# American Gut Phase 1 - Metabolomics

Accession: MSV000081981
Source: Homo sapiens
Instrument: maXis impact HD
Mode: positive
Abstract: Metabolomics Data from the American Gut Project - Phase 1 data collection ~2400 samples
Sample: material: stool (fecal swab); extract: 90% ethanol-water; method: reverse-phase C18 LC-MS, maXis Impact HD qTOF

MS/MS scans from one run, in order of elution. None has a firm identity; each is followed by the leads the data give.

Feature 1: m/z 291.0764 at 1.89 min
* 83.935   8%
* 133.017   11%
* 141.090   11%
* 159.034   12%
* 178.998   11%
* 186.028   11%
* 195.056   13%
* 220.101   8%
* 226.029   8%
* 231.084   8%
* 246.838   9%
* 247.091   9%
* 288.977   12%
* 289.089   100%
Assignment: Neutral losses: C5H8O4 to 159.034.

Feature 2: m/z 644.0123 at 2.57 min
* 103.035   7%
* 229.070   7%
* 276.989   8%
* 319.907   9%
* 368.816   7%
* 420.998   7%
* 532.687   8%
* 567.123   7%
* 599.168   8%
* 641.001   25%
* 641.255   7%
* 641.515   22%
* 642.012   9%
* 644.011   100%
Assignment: Neutral losses: C12H20O10 to 319.907.

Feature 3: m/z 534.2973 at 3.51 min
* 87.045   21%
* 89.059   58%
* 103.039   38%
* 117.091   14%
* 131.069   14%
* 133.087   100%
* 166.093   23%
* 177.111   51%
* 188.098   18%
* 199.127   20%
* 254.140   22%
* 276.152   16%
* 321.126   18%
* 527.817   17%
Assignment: Low-mass fragments fit 103.039 C4H7O3+, 89.059 C4H9O2+.

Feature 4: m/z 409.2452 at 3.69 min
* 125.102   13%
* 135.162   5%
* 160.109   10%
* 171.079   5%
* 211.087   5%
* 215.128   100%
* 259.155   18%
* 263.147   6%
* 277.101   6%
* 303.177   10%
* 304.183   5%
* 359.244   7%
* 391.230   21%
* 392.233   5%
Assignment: Tentative composition C19H37O9+. This scan alone may not settle the call.
Chance of each structure for C19H36O9 [M+H]+: O=C(O)CCCCCCCC(=O)OCCOCCOCCOCCOCCO (in silico): 13%; none of these: 87%
Annotated peaks: 215.128 C11H19O4+; 259.155 C13H23O5+; 263.147 C12H23O6+; 391.230 C19H35O8+ loss of H2O

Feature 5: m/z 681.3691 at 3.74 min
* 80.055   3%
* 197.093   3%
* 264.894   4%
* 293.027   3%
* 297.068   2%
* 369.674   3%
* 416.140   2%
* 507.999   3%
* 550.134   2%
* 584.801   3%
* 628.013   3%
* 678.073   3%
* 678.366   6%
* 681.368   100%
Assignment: Not annotated.

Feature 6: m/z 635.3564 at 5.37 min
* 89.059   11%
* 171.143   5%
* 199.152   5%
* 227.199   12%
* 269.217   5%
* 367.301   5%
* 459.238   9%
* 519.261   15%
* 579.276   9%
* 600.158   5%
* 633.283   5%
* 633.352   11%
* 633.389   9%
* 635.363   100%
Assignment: Low-mass fragments fit 89.059 C4H9O2+.

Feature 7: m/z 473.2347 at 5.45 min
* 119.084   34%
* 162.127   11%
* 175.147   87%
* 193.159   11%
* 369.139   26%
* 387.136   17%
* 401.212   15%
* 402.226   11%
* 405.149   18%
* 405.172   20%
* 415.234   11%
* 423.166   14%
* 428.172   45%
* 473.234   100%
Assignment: Neutral losses: C5H8 to 405.172. Low-mass fragments fit 162.127 C11H16N+.

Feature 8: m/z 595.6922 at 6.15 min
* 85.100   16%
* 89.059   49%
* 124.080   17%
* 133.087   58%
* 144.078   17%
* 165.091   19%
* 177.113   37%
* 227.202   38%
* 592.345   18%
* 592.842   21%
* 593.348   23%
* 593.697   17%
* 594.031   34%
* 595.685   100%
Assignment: Low-mass fragments fit 133.087 C6H13O3+, 89.059 C4H9O2+.

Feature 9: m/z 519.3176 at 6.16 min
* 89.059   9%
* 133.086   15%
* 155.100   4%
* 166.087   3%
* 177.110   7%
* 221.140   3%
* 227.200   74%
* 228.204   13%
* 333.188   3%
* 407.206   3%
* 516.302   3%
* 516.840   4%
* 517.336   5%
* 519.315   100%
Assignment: Low-mass fragments fit 133.086 C6H13O3+, 89.059 C4H9O2+.

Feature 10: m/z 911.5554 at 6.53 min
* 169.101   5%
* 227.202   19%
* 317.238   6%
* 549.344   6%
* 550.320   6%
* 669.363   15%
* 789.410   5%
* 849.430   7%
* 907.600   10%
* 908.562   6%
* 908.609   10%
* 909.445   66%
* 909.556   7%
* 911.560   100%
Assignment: Low-mass fragments fit 169.101 C13H13+.

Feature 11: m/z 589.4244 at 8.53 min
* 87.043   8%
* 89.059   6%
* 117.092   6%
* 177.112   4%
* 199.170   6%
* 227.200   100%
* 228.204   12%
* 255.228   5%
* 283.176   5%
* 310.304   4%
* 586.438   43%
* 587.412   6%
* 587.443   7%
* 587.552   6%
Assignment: Low-mass fragments fit 117.092 C6H13O2+, 89.059 C4H9O2+, 87.043 C4H7O2+.

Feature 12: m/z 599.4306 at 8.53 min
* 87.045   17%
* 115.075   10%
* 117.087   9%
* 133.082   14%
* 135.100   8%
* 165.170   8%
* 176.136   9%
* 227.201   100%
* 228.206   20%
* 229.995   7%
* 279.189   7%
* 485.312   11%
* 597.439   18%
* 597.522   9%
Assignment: Low-mass fragments fit 135.100 C6H15O3+, 115.075 C6H11O2+.

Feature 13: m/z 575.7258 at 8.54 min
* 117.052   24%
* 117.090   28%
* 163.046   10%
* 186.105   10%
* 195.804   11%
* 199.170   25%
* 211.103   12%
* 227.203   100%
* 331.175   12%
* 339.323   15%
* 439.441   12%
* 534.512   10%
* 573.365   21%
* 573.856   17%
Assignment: Not annotated.

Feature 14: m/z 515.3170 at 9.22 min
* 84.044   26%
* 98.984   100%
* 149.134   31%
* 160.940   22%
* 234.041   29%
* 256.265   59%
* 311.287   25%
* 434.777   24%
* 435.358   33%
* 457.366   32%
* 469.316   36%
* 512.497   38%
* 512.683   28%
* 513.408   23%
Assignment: Neutral losses: SO3 to 435.358. Low-mass fragments fit 84.044 C4H6NO+.

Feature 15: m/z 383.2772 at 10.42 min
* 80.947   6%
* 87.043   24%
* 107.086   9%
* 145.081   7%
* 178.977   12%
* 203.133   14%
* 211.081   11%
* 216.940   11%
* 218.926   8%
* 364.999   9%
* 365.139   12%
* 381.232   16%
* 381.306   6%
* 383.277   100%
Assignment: Low-mass fragments fit 107.086 C8H11+, 87.043 C4H7O2+.

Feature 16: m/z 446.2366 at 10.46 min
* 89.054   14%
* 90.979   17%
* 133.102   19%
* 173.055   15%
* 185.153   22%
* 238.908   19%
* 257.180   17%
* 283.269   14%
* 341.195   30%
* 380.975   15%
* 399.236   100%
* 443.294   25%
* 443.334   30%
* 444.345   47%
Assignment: Low-mass fragments fit 173.055 C6H9N2O4+, 133.102 C10H13+.
